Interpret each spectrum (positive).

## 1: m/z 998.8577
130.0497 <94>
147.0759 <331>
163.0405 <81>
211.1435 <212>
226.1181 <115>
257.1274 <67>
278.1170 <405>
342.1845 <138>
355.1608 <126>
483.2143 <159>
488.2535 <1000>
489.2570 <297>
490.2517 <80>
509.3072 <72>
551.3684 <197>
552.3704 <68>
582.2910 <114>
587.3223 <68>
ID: Small ions: 147.0759 C5H11N2O3+, 130.0497 C5H8NO3+. Elutes at 4.2 min.

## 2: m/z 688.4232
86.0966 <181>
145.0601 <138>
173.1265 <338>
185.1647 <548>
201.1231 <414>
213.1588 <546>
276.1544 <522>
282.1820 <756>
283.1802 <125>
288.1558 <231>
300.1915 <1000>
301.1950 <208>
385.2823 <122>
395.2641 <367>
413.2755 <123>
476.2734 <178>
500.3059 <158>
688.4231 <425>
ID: Small ions: 145.0601 C5H9N2O3+, 86.0966 C5H12N+. Often a marker: 86.0966 (leucine or isoleucine immonium); isomers are possible. Elutes at 4.2 min.

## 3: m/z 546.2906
70.0630 <70>
86.0973 <142> = C5H12N+
110.0697 <69>
119.0858 <69> = C9H11+
120.0768 <105>
121.1006 <147> = C9H13+
132.1026 <97> = C6H14NO2+
136.0760 <94> = C8H10NO+
147.1169 <1000> = C11H15+
148.1220 <111>
165.1261 <290>
175.1115 <123> = C12H15O+
193.1230 <559> = C12H17O2+
194.1270 <77>
257.0842 <105> = C18H11NO+•
306.2097 <85>
324.2163 <393> = C18H30NO4+
543.3238 <84>
ID: Ion C26H44NO11+, likely [M+H]+ of C26H43NO11; structure open. (p = 0.80). Elutes at 4.3 min.

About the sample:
Source given for the study: food metagenome
MS platform: maXis
Study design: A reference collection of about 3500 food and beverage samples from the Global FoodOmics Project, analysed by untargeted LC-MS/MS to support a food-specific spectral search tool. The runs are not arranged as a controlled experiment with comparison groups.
Material: food and beverage
Method: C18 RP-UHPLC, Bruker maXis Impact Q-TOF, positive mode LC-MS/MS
Extract: ethanol
Project: Global Foodomics dataset 3500
Accession: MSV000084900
